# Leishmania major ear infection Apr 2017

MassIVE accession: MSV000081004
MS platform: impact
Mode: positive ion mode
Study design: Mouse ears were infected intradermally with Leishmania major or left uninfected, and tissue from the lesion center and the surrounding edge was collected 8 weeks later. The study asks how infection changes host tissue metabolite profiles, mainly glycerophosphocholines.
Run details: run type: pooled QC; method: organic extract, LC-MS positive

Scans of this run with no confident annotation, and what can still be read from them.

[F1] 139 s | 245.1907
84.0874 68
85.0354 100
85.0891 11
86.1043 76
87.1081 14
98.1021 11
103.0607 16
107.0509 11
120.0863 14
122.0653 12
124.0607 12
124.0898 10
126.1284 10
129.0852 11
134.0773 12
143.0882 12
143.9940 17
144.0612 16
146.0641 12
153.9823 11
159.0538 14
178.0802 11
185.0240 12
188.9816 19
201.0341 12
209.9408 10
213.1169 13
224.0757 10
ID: Unassigned.

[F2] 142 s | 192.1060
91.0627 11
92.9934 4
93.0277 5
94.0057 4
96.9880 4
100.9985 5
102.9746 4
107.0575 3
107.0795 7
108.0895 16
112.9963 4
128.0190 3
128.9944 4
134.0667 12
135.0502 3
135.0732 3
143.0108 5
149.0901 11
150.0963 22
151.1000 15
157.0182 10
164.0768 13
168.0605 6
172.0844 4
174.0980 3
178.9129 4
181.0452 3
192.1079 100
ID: Precursor loses C2H4 to 164.0768, C2H2O to 150.0963.

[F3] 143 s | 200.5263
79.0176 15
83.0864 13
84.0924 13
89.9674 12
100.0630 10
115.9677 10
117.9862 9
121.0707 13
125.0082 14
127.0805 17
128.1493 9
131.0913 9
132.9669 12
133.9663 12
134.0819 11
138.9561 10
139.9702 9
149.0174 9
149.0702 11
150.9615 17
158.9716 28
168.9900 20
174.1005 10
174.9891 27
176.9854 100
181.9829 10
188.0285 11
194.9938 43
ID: Unknown.

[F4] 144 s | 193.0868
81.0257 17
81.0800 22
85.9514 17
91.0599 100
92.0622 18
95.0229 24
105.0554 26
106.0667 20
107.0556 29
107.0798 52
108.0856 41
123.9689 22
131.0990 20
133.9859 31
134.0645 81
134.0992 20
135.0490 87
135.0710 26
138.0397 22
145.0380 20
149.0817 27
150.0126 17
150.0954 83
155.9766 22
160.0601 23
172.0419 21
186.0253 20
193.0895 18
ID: Ion formula probably C11H13O3+. This spectrum alone may not be enough to confirm it. Some main peaks are unassigned, so the spectrum may be mixed.

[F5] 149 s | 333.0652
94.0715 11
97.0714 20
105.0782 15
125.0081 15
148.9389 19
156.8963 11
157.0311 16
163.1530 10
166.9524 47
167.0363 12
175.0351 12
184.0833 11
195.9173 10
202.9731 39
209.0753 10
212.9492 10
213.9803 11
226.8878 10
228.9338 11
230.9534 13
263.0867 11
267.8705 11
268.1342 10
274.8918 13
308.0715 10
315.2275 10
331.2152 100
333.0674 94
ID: Ion formula probably C12H14N4NaO4S+. This ion alone may not settle the call. Some main peaks are unassigned, so the spectrum may be mixed.

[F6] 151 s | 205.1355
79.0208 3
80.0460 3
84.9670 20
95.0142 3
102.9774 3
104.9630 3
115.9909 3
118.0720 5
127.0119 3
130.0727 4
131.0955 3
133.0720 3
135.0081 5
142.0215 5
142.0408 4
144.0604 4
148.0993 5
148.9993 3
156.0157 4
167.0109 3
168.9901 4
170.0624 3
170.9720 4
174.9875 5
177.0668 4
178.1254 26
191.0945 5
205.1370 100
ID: Precursor loses HCN to 178.1254.

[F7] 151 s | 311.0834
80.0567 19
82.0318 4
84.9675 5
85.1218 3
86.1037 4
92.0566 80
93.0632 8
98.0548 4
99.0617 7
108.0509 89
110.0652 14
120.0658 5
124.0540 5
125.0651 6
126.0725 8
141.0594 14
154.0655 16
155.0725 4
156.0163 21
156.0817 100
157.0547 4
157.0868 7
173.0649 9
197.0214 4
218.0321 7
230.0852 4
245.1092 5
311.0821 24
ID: Ion formula probably C12H15N4O4S+. This scan alone may not settle the call.

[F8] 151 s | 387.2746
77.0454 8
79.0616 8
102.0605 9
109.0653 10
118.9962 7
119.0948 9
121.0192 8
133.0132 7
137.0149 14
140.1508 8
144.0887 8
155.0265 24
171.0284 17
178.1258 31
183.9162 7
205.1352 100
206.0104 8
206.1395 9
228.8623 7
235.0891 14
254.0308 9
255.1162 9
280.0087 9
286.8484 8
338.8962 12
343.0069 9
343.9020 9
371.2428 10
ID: Ion formula probably C20H36N4NaO2+. This scan alone may not settle the call. Estimated probability 0.76.

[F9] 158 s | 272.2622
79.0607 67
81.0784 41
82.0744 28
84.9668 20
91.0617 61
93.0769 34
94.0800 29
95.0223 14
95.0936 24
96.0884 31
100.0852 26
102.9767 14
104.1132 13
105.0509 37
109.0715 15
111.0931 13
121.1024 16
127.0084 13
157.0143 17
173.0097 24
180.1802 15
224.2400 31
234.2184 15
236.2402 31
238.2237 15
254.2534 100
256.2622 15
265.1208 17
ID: Precursor loses H2O to 254.2534.

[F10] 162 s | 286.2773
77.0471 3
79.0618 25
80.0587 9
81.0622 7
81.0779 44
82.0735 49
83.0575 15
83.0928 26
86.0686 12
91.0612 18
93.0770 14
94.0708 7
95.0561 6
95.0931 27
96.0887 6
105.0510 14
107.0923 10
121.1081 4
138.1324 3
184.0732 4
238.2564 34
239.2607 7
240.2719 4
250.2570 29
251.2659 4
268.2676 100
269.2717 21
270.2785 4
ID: Precursor loses H2O to 268.2676, 2 H2O to 250.2570.

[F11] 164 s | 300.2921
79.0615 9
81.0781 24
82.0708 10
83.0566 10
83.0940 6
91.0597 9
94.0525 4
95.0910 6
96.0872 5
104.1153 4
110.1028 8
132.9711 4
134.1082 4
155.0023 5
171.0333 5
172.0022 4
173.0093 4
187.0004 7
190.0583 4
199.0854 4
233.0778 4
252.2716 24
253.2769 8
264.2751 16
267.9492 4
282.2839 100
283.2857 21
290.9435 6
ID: Precursor loses H2O to 282.2839. Ion formula probably C18H38NO2+.

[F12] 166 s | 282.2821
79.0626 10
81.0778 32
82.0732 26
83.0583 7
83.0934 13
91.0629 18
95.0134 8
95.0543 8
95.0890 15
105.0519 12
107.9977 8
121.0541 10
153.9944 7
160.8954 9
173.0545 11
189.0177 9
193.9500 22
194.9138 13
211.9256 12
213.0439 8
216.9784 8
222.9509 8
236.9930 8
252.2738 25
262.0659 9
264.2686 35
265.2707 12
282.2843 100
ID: Precursor loses CH2O to 252.2738.

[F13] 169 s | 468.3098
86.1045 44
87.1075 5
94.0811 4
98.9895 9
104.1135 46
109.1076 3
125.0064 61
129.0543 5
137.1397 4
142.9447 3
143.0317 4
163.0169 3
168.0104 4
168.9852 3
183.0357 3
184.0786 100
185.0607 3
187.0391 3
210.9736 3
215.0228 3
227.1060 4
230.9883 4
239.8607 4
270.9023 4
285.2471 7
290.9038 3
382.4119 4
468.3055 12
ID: Ion formula probably C22H47NO7P+. Some main peaks are unassigned, so the spectrum may be mixed.

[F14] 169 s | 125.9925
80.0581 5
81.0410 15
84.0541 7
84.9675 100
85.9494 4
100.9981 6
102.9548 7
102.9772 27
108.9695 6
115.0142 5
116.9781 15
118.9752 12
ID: Reads as inorganic or metal-containing ion. Estimated probability 0.80.

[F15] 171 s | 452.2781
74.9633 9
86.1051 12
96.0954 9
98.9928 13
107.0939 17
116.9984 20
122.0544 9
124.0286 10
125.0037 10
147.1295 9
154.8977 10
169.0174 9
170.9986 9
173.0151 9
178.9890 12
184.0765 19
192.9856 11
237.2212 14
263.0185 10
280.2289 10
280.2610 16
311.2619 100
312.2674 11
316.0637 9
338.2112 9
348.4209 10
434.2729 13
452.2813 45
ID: Precursor loses C2H8NO4P to 311.2619. Main product ions: 311.2619 C19H35O3+, 237.2212 C16H29O+, 184.0765 C12H10NO+. Ion formula probably C21H43NO7P+. Likely class: Glycerophospholipids. Estimated probability 0.75.
